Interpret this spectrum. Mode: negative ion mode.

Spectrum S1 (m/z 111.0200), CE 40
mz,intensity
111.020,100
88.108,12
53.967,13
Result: Ion formula C4H3N2O2-; adduct and structure open. A better scan would help confirm this. The spectrum may be mixed. RT = 37 s

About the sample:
Species: Mus musculus
Instrument: Thermo Q Exactive Plus Orbitrap
Material: bone marrow-derived macrophages
Genotype: ApoE knockout
Treatment: untreated
Run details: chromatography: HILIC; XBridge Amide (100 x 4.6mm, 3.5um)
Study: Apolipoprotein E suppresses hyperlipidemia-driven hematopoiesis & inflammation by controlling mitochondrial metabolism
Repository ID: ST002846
